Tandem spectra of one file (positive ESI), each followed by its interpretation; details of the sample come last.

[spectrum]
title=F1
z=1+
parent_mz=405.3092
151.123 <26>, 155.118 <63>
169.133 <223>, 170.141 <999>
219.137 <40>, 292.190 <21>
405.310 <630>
Tentative formulas, best first: C24H41N2O3+ (score 0.62, explains 100%). If right, neutral C24H40N2O3, [M+H]+. Under C24H41N2O3+: assigned ions: 219.137 C14H19O2+, 169.133 C9H17N2O+, 155.118 C8H15N2O+. Elutes at 900 s.

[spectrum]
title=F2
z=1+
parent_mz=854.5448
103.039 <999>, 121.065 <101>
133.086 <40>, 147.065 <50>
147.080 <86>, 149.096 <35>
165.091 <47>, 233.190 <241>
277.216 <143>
[M+NH4]+ of C42H76O16; a weak lead is CCCCCCCCc1ccc(OCCOCCOCCOCCOCCOCCOCCOCCOCCOCCOCCOCCOCCOCC(=O)O)cc1 or something close to it. Elutes at 917 s.
Fragment ions: 277.216 = C18H29O2+; 233.190 = C16H25O+; 165.091 = C10H13O2+; 147.080 = C10H11O+; 147.065 = C6H11O4+; 133.086 = C6H13O3+; 121.065 = C8H9O+; 103.039 = C4H7O3+
Possible structures for C42H76O16 [M+NH4]+ (probability): CCCCCCCCc1ccc(OCCOCCOCCOCCOCCOCCOCCOCCOCCOCCOCCOCCOCCOCC(=O)O)cc1 (0.30); CC(C)(C)CC(C)(C)c1ccc(OCCOCCOCCOCCOCCOCCOCCOCCOCCOCCOCCOCCOCCOCC(=O)O)cc1 (in silico) (0.12); something else (0.58)

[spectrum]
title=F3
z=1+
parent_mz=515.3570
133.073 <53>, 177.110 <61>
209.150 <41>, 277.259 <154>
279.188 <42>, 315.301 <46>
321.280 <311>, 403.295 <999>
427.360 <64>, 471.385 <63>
Composition C28H51O8+; not identified further. A better scan would help confirm this. Much of the strong signal is not assigned to this ion. Elutes at 919 s.

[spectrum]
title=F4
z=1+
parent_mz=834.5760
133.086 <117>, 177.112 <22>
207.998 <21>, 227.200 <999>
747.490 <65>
Likely formula C40H80O16 ([M+NH4]+, ion C40H84NO16+). Elutes at 928 s.
Fragment ions: 227.200 = C14H27O2+; 133.086 = C6H13O3+
Possible structures for C40H80O16 [M+NH4]+ (probability): CCCCCCCCCCCC(=O)OCCOCCOCCOCCOCCOCCOCCOCCOCCOCCOCCOCCOCCOCCO (0.51); something else (0.49)

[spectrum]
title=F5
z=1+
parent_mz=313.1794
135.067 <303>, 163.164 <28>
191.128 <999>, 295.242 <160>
Composition C20H25O3+; not identified further. A better scan would help confirm this. Much of the strong signal is not assigned to this ion. Elutes at 932 s.

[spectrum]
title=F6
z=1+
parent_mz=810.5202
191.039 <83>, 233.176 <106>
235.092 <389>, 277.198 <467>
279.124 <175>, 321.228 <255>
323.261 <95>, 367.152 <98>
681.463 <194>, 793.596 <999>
Composition C40H76NO15+; not identified further. A better scan would help confirm this. Much of the strong signal is not assigned to this ion. Elutes at 935 s.

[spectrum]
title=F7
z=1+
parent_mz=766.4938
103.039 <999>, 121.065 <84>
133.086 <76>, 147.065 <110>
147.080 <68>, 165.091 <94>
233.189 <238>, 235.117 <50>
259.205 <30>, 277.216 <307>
[M+NH4]+ of C38H68O14; a weak lead is CCCCCCCCc1ccc(OCCOCCOCCOCCOCCOCCOCCOCCOCCOCCOCCOCC(=O)O)cc1 or something close to it. Elutes at 943 s.
Fragment ions: 277.216 = C18H29O2+; 235.117 = C10H19O6+; 233.189 = C16H25O+; 165.091 = C10H13O2+; 147.080 = C10H11O+; 147.065 = C6H11O4+; 133.086 = C6H13O3+; 121.065 = C8H9O+; 103.039 = C4H7O3+
Possible structures for C38H68O14 [M+NH4]+ (probability): CCCCCCCCc1ccc(OCCOCCOCCOCCOCCOCCOCCOCCOCCOCCOCCOCC(=O)O)cc1 (0.20); CC(C)(C)CC(C)(C)c1ccc(OCCOCCOCCOCCOCCOCCOCCOCCOCCOCCOCCOCC(=O)O)cc1 (in silico) (0.13); something else (0.67)

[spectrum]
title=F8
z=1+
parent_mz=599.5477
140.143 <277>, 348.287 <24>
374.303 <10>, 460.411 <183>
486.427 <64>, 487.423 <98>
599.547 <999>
Likely formula C35H66N8 ([M+H]+, ion C35H67N8+). Elutes at 961 s.
Fragment ions: 599.547 = C35H67N8+ (precursor); 487.423 = C27H51N8+; 486.427 = C28H52N7+; 460.411 = C26H50N7+; 348.287 = C18H34N7+; 140.143 = C9H18N+
Possible structures for C35H66N8 [M+H]+ (probability): CC(C)(C)CC(C)(C)Nc1nc2nc(n1)N(C1CC(C)(C)NC(C)(C)C1)CCCCCCN2C1CC(C)(C)NC(C)(C)C1 (0.25); Cc1nc(NC2CCCCC2)nc(N(CCCCCCN(C)C2CC(C)(C)NC(C)(C)C2)C2CC(C)(C)NC(C)(C)C2)n1 (0.06); something else (0.69)

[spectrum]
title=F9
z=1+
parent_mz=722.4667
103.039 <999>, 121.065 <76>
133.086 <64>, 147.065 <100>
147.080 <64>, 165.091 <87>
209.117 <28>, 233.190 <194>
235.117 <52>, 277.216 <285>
[M+NH4]+ of C36H64O13; a weak lead is CCCCCCCCc1ccc(OCCOCCOCCOCCOCCOCCOCCOCCOCCOCCOCC(=O)O)cc1 or something close to it. Elutes at 965 s.
Fragment ions: 277.216 = C18H29O2+; 235.117 = C10H19O6+; 233.190 = C16H25O+; 165.091 = C10H13O2+; 147.080 = C10H11O+; 147.065 = C6H11O4+; 133.086 = C6H13O3+; 121.065 = C8H9O+; 103.039 = C4H7O3+
Possible structures for C36H64O13 [M+NH4]+ (probability): CC(C)(C)CC(C)(C)c1ccc(OCCOCCOCCOCCOCCOCCOCCOCCOCCOCCOCC(=O)O)cc1 (0.30); CCCCCCCCc1ccc(OCCOCCOCCOCCOCCOCCOCCOCCOCCOCCOCC(=O)O)cc1 (0.14); something else (0.56)

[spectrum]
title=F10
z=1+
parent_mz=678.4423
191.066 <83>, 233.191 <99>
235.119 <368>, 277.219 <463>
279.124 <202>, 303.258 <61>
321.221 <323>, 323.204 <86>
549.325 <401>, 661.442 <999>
Composition C34H64NO12+; not identified further. A better scan would help confirm this. Elutes at 978 s.
Fragment ions: 549.325 = C27H49O11+; 323.204 = C15H31O7+; 321.221 = C23H29O+; 279.124 = C15H19O5+; 233.191 = C16H25O+

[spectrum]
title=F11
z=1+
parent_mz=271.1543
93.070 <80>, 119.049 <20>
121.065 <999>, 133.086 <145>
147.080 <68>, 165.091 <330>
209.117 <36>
[M+H]+ of C14H22O5; a weak lead is 2-[2-[2-(2-phenoxyethoxy)ethoxy]ethoxy]ethanol, OCCOCCOCCOCCOc1ccccc1 or something close to it. Elutes at 980 s.
Fragment ions: 165.091 = C10H13O2+; 147.080 = C10H11O+; 133.086 = C6H13O3+; 121.065 = C8H9O+; 93.070 = C7H9+
Possible structures for C14H22O5 [M+H]+ (probability): 2-[2-[2-(2-phenoxyethoxy)ethoxy]ethoxy]ethanol, OCCOCCOCCOCCOc1ccccc1 (0.43); something else (0.57)

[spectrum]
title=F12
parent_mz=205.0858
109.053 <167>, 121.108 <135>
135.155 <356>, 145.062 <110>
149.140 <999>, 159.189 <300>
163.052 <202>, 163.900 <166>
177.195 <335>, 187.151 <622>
Composition C12H13O3+; not identified further. A better scan would help confirm this. Much of the strong signal is not assigned to this ion. Elutes at 986 s.

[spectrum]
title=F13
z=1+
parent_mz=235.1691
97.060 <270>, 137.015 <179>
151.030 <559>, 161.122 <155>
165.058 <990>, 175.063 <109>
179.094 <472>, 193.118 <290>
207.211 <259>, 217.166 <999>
Composition C15H23O2+; not identified further. A better scan would help confirm this. Much of the strong signal is not assigned to this ion. Elutes at 988 s.

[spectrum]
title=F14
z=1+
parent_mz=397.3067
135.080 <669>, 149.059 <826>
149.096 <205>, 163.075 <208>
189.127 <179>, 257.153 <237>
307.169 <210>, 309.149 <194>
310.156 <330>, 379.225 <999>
Unassigned. Elutes at 992 s.

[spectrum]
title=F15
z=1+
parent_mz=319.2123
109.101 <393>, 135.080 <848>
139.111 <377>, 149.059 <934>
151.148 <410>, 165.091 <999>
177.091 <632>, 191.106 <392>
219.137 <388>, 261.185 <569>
Tentative formulas, best first: C17H27N4O2+ (score 0.13, explains 96%). Elutes at 996 s.

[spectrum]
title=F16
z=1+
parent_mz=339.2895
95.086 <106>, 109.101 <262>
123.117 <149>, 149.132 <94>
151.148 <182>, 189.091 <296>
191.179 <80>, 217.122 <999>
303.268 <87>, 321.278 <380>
Composition C21H39O3+; not identified further. Much of the strong signal is not assigned to this ion. Elutes at 1000 s.

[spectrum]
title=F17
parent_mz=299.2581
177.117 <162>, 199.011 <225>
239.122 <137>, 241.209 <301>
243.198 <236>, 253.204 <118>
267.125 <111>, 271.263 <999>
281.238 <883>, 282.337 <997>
Tentative composition C18H35O3+. Elutes at 1004 s.

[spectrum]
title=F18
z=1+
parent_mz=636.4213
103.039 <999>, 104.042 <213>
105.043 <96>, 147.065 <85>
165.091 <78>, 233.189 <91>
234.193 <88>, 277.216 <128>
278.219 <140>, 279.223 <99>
Tentative composition C32H60NO11+. What was isolated is the M+2 isotope of that ion. Elutes at 1008 s.

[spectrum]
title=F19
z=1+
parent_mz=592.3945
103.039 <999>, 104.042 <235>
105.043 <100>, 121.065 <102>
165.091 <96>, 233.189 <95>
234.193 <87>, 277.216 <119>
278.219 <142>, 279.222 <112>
Likely formula C30H52O10 ([M+NH4]+, ion C30H56NO10+). What was isolated is the M+2 isotope of that ion. Elutes at 1024 s.

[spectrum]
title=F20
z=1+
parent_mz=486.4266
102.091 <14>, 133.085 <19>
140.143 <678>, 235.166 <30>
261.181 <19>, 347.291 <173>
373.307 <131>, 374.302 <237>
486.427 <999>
Tentative composition C28H52N7+. Elutes at 1026 s.
Fragment ions: 486.427 = C28H52N7+ (precursor); 374.302 = C20H36N7+; 373.307 = C21H37N6+; 347.291 = C19H35N6+; 235.166 = C11H19N6+; 140.143 = C9H18N+
Possible structures for C28H51N7 [M+H]+ (probability): CCCCCCCCN(c1nc(N2CCCC2)nc(N2CCCC2)n1)C1CC(C)(C)NC(C)(C)C1 (0.34); something else (0.66)

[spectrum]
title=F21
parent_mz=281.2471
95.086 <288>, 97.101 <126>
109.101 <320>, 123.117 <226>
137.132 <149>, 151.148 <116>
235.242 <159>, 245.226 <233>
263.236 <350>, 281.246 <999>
Composition C18H33O2+; not identified further. A better scan would help confirm this. Elutes at 1034 s.
Fragment ions: 281.246 = C18H33O2+ (precursor); 263.236 = C18H31O+; 245.226 = C18H29+; 235.242 = C17H31+; 151.148 = C11H19+; 137.132 = C10H17+; 123.117 = C9H15+; 109.101 = C8H13+; 97.101 = C7H13+; 95.086 = C7H11+

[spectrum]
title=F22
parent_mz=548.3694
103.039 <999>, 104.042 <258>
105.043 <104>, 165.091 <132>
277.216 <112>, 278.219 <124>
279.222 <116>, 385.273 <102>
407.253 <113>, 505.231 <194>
Tentative formulas, best first: C30H50N3O6+ (score 0.09, explains 83%). By mass alone: 103.039 C4H7O3+. Elutes at 1050 s.

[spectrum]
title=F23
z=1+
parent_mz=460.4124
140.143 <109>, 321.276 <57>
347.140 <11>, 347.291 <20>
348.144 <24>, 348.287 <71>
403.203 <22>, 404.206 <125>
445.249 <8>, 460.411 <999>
Tentative composition C28H55NNaO2+. Elutes at 1054 s.
Fragment ions: 460.411 = C28H55NNaO2+ (precursor); 348.287 = C20H39NNaO2+; 347.291 = C21H40NaO2+; 140.143 = C9H18N+
Possible structures for C28H55NO2 [M+Na]+ (probability): (2,2,6,6-tetramethylpiperidin-4-yl) nonadecanoate, CCCCCCCCCCCCCCCCCCC(=O)OC1CC(C)(C)NC(C)(C)C1 (0.39); something else (0.61)

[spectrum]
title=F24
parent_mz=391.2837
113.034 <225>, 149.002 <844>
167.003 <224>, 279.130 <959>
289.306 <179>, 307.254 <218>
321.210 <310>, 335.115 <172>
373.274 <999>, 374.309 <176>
Tentative composition C24H39O4+. Much of the strong signal is not assigned to this ion. Elutes at 1066 s.

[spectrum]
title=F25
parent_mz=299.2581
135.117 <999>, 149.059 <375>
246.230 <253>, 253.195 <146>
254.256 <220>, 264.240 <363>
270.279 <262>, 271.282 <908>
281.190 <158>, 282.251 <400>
Unknown. Elutes at 1066 s.

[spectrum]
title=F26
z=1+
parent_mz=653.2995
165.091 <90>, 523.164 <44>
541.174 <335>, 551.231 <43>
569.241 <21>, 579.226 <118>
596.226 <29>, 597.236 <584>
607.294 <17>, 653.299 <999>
Tentative formulas, best first: C29H49O16+ (score 0.72, explains 98%); C30H45N4O12+ (score 0.09, explains 100%). If right, neutral C29H48O16, [M+H]+. Under C29H49O16+: fragment formulas: 597.236 C25H41O16+, 579.226 C25H39O15+, 551.231 C24H39O14+, 541.174 C21H33O16+, 523.164 C21H31O15+, 165.091 C10H13O2+. Neutral losses: C4H8 to 597.236. Elutes at 1069 s.

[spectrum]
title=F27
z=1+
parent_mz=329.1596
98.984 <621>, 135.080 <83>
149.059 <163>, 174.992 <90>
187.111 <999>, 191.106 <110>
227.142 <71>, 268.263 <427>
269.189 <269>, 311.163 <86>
Tentative composition C16H25O7+. This spectrum alone may not be enough to confirm it. Elutes at 1086 s.

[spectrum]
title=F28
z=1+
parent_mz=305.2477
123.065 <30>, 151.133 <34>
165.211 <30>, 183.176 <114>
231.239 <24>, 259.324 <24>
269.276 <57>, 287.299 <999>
Composition C20H33O2+; not identified further. A better scan would help confirm this. Much of the strong signal is not assigned to this ion. Elutes at 1094 s.

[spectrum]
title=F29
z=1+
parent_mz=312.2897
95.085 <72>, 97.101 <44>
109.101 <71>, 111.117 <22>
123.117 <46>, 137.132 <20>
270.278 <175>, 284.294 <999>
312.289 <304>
Likely formula C19H37NO2 ([M+H]+, ion C19H38NO2+). Elutes at 1097 s.
Fragment ions: 312.289 = C19H38NO2+ (precursor); 284.294 = C18H38NO+; 270.278 = C17H36NO+; 123.117 = C9H15+; 109.101 = C8H13+; 97.101 = C7H13+; 95.085 = C7H11+
Possible structures for C19H37NO2 [M+H]+ (probability): N-formyloctadecanamide, CCCCCCCCCCCCCCCCCC(=O)NC=O (0.12); something else (0.88)

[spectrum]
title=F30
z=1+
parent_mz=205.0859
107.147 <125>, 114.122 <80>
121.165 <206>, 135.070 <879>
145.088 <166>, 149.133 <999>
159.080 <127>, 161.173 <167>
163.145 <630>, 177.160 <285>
Composition C12H13O3+; not identified further. A better scan would help confirm this. Much of the strong signal is not assigned to this ion. Elutes at 1119 s.

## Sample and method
Source: Homo sapiens
Mass spectrometer: LTQ Orbitrap Velos
Time: 24 h
Material: primary lung fibroblasts
Treatment: mock infection (control)
Method: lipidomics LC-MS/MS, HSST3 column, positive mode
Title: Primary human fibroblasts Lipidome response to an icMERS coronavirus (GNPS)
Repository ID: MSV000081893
